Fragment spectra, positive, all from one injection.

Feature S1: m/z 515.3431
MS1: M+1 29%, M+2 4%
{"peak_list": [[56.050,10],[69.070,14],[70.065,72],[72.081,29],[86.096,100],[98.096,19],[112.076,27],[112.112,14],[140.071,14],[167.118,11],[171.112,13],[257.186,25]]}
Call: Low-mass fragments fit 171.112 C8H15N2O2+, 167.118 C9H15N2O+, 140.071 C7H10NO2+, 112.112 C7H14N+, 112.076 C6H10NO+, 98.096 C6H12N+, 86.096 C5H12N+, 72.081 C4H10N+, 70.065 C4H8N+, 69.070 C5H9+, 56.050 C3H6N+. Possible markers: 86.096 (leucine or isoleucine immonium), 70.065 (proline immonium). Tentative formulas, best first: C25H47N4O7+ (score 0.39, explains 92%). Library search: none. Retention time: 1.7 min. Energy setting: 50.

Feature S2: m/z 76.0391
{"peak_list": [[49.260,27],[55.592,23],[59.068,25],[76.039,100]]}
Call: Best ion formula, uncertain: C2H6NO2+. This scan alone may not settle the call. Retention time: 1.6 min. Energy setting: 50.

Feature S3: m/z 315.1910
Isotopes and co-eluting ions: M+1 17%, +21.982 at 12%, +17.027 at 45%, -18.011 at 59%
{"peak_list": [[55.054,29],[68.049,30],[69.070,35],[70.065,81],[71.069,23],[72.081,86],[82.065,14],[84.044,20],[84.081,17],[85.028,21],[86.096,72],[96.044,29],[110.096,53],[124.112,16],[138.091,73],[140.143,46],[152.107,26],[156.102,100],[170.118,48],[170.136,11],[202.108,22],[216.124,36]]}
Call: Best ion formula, uncertain: C15H27N2O5+. Retention time: 1.7 min. Energy setting: 50.
Fragment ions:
216.124 C10H18NO4+ loss of C5H9NO
202.108 C9H16NO4+ loss of C6H11NO
170.118 C9H16NO2+ loss of C6H11NO3
156.102 C8H14NO2+ loss of C7H13NO3
152.107 C9H14NO+ loss of C6H13NO4
140.143 C9H18N+ loss of C6H9NO5
138.091 C8H12NO+ loss of C7H15NO4
124.112 C8H14N+ loss of C7H13NO5
110.096 C7H12N+
96.044 C5H6NO+
86.096 C5H12N+
85.028 C4H5O2+
84.081 C5H10N+
84.044 C4H6NO+
82.065 C5H8N+
72.081 C4H10N+
70.065 C4H8N+
69.070 C5H9+
68.049 C4H6N+
55.054 C4H7+

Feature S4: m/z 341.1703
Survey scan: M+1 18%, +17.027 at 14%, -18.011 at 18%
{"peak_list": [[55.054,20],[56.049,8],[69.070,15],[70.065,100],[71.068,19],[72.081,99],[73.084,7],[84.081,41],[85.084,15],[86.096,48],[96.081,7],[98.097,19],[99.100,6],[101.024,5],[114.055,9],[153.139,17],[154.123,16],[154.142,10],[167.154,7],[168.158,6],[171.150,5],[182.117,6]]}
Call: Best ion formula, uncertain: C16H25N2O6+. Retention time: 1.7 min. Energy setting: 50.
Fragment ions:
182.117 C10H16NO2+ loss of C6H9NO4
171.150 C9H19N2O+ loss of C7H6O5
167.154 C10H19N2+ loss of C6H6O6
154.123 C9H16NO+ loss of C7H9NO5
153.139 C9H17N2+ loss of C7H8O6
114.055 C5H8NO2+
101.024 C4H5O3+
98.097 C6H12N+
96.081 C6H10N+
86.096 C5H12N+
84.081 C5H10N+
72.081 C4H10N+
70.065 C4H8N+
69.070 C5H9+
56.049 C3H6N+
55.054 C4H7+

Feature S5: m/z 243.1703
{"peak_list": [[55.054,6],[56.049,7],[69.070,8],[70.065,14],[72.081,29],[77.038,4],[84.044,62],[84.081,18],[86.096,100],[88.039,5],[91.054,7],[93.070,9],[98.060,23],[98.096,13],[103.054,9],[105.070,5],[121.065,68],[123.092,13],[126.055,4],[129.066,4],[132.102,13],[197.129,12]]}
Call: Best ion formula, uncertain: C12H23N2O3+. The spectrum may be mixed. Retention time: 1.7 min. Energy setting: 50.
Fragment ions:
197.129 C10H17N2O2+ loss of C2H6O
132.102 C6H14NO2+ loss of C6H9NO
129.066 C5H9N2O2+ loss of C7H14O
126.055 C6H8NO2+ loss of C6H15NO
123.092 C7H11N2+ loss of C5H12O3
121.065 C8H9O+ loss of C4H14N2O2
105.070 C8H9+ loss of C4H14N2O3
103.054 C8H7+ loss of C4H16N2O3
98.096 C6H12N+ loss of C6H11NO3
98.060 C5H8NO+ loss of C7H15NO2
93.070 C7H9+ loss of C5H14N2O3
91.054 C7H7+ loss of C5H16N2O3
88.039 C3H6NO2+ loss of C9H17NO
86.096 C5H12N+ loss of C7H11NO3
84.081 C5H10N+ loss of C7H13NO3
84.044 C4H6NO+ loss of C8H17NO2
77.038 C6H5+ loss of C6H18N2O3
72.081 C4H10N+ loss of C8H13NO3
70.065 C4H8N+ loss of C8H15NO3
69.070 C5H9+ loss of C7H14N2O3
56.049 C3H6N+ loss of C9H17NO3
55.054 C4H7+ loss of C8H16N2O3

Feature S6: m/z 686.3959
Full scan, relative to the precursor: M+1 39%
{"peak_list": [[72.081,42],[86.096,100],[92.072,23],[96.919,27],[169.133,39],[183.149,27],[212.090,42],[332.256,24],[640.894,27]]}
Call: Low-mass fragments fit 169.133 C9H17N2O+, 86.096 C5H12N+, 72.081 C4H10N+. Possible markers: 86.096 (leucine or isoleucine immonium). Tentative formulas, best first: C32H56N5O11+ (score 0.19, explains 72%). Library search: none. Retention time: 1.7 min. Energy setting: 50.

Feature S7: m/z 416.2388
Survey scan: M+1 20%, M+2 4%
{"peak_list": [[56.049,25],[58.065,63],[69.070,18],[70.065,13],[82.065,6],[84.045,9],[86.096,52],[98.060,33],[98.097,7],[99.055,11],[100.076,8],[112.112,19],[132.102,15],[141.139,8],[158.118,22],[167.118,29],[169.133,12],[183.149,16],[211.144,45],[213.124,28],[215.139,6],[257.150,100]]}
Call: Best ion formula, uncertain: C19H34N3O7+. Retention time: 1.7 min. Energy setting: 50.
Fragment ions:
257.150 C12H21N2O4+ loss of C7H13NO3
215.139 C10H19N2O3+
213.124 C10H17N2O3+
211.144 C11H19N2O2+
183.149 C10H19N2O+
169.133 C9H17N2O+
167.118 C9H15N2O+
158.118 C8H16NO2+
141.139 C8H17N2+
132.102 C6H14NO2+
112.112 C7H14N+
100.076 C5H10NO+
99.055 C4H7N2O+
98.097 C6H12N+
98.060 C5H8NO+
86.096 C5H12N+
84.045 C4H6NO+
82.065 C5H8N+
70.065 C4H8N+
69.070 C5H9+
58.065 C3H8N+
56.049 C3H6N+

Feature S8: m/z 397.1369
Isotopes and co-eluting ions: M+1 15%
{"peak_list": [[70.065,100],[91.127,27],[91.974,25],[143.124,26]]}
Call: Ion C16H26KN2O7+, likely [M+K]+ of C16H26N2O7; structure open. This ion alone may not settle the call. Retention time: 1.6 min. Energy setting: 50.
Fragment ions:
70.065 C4H8N+

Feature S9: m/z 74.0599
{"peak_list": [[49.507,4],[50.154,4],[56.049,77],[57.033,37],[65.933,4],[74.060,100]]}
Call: Ion C3H8NO+, likely [M+H]+ of C3H7NO; structure open. Retention time: 1.6 min. Energy setting: 50.
Fragment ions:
74.060 C3H8NO+ (precursor)
57.033 C3H5O+ loss of NH3
56.049 C3H6N+ loss of H2O
Structure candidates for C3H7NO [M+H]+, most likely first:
2-aminoprop-2-en-1-ol, C=C(N)CO, p=0.28
Propanamide, CCC(N)=O, p=0.14
Aminoacetone, CC(=O)CN, p=0.09
N-Methylacetamide, CNC(C)=O, p=0.09
none of these, p=0.40

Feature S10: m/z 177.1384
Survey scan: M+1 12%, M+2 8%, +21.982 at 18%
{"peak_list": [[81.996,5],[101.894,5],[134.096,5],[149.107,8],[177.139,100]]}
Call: Ion C11H17N2+, likely [M+H]+ of C11H16N2; structure open. Retention time: 1.6 min. Energy setting: 50.
Fragment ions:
177.139 C11H17N2+ (precursor)
149.107 C9H13N2+ loss of C2H4
134.096 C9H12N+ loss of C2H5N

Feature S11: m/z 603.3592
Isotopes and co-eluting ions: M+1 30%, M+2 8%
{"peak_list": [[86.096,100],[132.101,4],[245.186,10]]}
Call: Low-mass fragments fit 86.096 C5H12N+. Possible markers: 86.096 (leucine or isoleucine immonium). Tentative formulas, best first: C28H51N4O10+ (score 0.15, explains 67%). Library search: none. Retention time: 1.6 min. Energy setting: 50.

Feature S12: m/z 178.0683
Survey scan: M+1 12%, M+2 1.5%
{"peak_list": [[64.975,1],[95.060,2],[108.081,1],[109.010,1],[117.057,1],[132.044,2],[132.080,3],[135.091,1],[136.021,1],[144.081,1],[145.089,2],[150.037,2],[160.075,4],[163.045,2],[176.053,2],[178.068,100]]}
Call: The ion is C10H12NS+. Retention time: 1.6 min. Energy setting: 50.
Fragment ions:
178.068 C10H12NS+ (precursor)
163.045 C9H9NS+•
150.037 C8H8NS+ loss of C2H4
145.089 C10H11N+•
144.081 C10H10N+ loss of H2S
136.021 C7H6NS+ loss of C3H6
132.080 C9H10N+ loss of CH2S
117.057 C8H7N+•
109.010 C6H5S+ loss of C4H7N
108.081 C7H10N+ loss of C3H2S

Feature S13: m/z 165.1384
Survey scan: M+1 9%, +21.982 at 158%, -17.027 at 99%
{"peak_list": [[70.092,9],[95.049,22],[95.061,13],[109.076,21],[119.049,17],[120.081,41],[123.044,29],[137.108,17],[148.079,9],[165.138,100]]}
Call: Best ion formula, uncertain: C10H17N2+. Retention time: 1.6 min. Energy setting: 50.
Fragment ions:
165.138 C10H17N2+ (precursor)
137.108 C8H13N2+ loss of C2H4
120.081 C8H10N+ loss of C2H7N
109.076 C6H9N2+ loss of C4H8
95.061 C5H7N2+ loss of C5H10

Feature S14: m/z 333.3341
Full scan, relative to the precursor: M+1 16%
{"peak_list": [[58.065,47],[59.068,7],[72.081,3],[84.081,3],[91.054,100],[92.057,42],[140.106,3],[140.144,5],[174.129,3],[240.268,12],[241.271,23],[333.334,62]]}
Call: The ion is C23H42N+. Likely class: Benzene and substituted derivatives. What was isolated is the M+1 isotope of that ion. Retention time: 1.6 min. Energy setting: 50.

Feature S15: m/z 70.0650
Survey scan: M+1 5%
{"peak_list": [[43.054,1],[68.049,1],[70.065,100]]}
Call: The ion is C4H8N+. Retention time: 1.6 min. Energy setting: 50.
Fragment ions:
70.065 C4H8N+ (precursor)
43.054 C3H7+ loss of HCN

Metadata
Organism: Escherichia coli
Instrument: Thermo Orbitrap Exploris 240
Treatment: untreated growth control
Time: 2 h
Strain: clinical isolate
Material: culture supernatant
Sample metadata: timepoint: 2h
Study: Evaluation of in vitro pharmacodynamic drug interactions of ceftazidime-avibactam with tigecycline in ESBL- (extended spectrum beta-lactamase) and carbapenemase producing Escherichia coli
